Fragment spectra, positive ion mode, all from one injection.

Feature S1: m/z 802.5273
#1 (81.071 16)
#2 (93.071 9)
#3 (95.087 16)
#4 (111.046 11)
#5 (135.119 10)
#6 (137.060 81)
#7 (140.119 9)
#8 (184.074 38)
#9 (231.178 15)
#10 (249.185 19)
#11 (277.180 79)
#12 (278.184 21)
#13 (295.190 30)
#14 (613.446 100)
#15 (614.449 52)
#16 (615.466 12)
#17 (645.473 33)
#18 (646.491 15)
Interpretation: Tentative composition C44H76NNaO8P+. What was isolated is the M+2 isotope of that ion. Elutes at 6.1 min.

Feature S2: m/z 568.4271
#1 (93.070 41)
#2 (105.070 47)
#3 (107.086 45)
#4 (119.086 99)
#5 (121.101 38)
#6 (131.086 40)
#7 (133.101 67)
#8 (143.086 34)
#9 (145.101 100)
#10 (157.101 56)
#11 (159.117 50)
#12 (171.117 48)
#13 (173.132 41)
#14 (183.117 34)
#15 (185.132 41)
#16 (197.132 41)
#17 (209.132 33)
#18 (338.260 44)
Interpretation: By mass alone: 173.132 C13H17+, 171.117 C13H15+, 159.117 C12H15+, 157.101 C12H13+, 145.101 C11H13+, 143.086 C11H11+, 133.101 C10H13+, 131.086 C10H11+, 121.101 C9H13+, 119.086 C9H11+, 107.086 C8H11+, 105.070 C8H9+, 93.070 C7H9+. Candidate ion formulas, none certain: C36H59NO2P+ (100% of fragment height). Elutes at 6.1 min.

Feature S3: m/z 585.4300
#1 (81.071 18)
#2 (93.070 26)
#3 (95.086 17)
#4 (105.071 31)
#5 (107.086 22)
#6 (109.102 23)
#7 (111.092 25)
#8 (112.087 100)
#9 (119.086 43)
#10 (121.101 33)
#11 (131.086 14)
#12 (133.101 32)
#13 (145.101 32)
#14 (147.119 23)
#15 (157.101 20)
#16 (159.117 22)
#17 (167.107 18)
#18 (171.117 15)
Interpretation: [M+H]+ of C40H56O3; best candidate, uncertain: Antheraxanthin, CC(C=CC=C(C)C=CC1=C(C)CC(O)CC1(C)C)=CC=CC=C(C)C=CC=C(C)C=CC12OC1(C)CC(O)CC2(C)C. Class: Prenol lipids. Elutes at 6.1 min.
Peak assignments: 171.117 C13H15+; 167.107 C10H15O2+; 159.117 C12H15+; 157.101 C12H13+; 145.101 C11H13+; 133.101 C10H13+; 131.086 C10H11+; 121.101 C9H13+; 119.086 C9H11+; 109.102 C8H13+; 107.086 C8H11+; 95.086 C7H11+; 93.070 C7H9+
Chance of each structure for C40H56O3 [M+H]+: Antheraxanthin, CC(C=CC=C(C)C=CC1=C(C)CC(O)CC1(C)C)=CC=CC=C(C)C=CC=C(C)C=CC12OC1(C)CC(O)CC2(C)C, p=0.51; Flavoxanthin, CC(C=CC=C(C)C=CC1C(C)=CC(O)CC1(C)C)=CC=CC=C(C)C=CC=C(C)C1C=C2C(C)(C)CC(O)CC2(C)O1, p=0.14; CC(C=CC=C(C)C=CC1C(C)=CC(O)CC1(C)C)=CC=CC=C(C)C=CC=C(C)C=CC1(O)C(C)=CC(O)CC1(C)C, p=0.07; other, p=0.28

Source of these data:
Species: Zea mays
Instrument: Q-Exactive
Health: healthy
Method: Q-Exactive LC-MS/MS
Data set: 3D-Maize I
